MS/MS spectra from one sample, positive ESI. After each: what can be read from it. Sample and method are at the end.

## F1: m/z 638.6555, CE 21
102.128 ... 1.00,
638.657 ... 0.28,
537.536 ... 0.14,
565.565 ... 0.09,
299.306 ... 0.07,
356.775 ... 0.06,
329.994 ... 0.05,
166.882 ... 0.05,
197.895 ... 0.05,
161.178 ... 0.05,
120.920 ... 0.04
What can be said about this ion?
Tentative formulas, best first: C40H84N3O2+ (59% of fragment height). Retention time: 17.2 min.

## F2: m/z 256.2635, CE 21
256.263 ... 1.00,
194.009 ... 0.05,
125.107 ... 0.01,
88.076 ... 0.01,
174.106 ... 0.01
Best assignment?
The ion is C16H34NO+. May be an in-source fragment. Retention time: 17.2 min.

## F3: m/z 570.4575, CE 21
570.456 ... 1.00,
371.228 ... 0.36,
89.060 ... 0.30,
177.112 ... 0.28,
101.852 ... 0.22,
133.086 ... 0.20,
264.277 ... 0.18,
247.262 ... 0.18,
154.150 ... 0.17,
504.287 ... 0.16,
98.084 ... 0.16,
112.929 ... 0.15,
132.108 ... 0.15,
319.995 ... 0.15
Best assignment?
Best ion formula, uncertain: C29H64NO9+. This spectrum alone may not be enough to confirm it. Retention time: 17.3 min.

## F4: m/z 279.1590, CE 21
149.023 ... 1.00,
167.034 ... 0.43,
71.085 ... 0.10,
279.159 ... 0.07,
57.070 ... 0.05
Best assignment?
Tentatively MEHP, CCCCC(CC)COC(=O)c1ccccc1C(=O)O (C16H22O4, [M+H]+). Class: Benzene and substituted derivatives. Estimated probability 0.67. Retention time: 17.3 min.
Possible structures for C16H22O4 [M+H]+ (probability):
67% MEHP, CCCCC(CC)COC(=O)c1ccccc1C(=O)O
4% Octyl hydrogen phthalate, CCCCCCCCOC(=O)c1ccccc1C(=O)O
29% not listed
Annotated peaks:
57.070 C4H9+
71.085 C5H11+
149.023 C8H5O3+ (loss of C8H18O)
167.034 C8H7O4+ (loss of C8H16)
279.159 precursor

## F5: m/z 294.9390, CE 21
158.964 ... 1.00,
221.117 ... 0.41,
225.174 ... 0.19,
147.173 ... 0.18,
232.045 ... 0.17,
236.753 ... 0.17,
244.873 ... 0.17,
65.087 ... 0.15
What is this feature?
Probably not a sample metabolite as such: salt cluster ion, C4O4F6Na3+. This scan alone may not settle the call. Estimated probability 0.93. Retention time: 17.3 min.

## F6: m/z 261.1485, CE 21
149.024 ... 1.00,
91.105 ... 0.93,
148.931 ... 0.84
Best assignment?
Best ion formula, uncertain: C16H21O3+. This scan alone may not settle the call. Retention time: 17.3 min.

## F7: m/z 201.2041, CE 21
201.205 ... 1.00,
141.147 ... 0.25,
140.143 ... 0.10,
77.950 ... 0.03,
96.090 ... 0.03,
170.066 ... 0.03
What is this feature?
The ion is C12H26NO+. What was isolated is the M+1 isotope of that ion. Retention time: 17.3 min.

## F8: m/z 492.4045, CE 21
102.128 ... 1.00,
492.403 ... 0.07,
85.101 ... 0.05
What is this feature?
Best ion formula, uncertain: C30H54NO4+. This scan alone may not settle the call. Estimated probability 0.80. Retention time: 17.3 min.
Annotated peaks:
85.101 C6H13+
492.403 precursor

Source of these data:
Species: Homo sapiens; human cytomegalovirus
MS platform: Thermo Orbitrap Exploris 240
Strain: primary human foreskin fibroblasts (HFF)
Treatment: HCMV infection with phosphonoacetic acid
Dose: 100 ug/mL
Material: cultured primary fibroblast cells
Method: positive mode, reversed phase C18
Time: 72 hours post infection
Title: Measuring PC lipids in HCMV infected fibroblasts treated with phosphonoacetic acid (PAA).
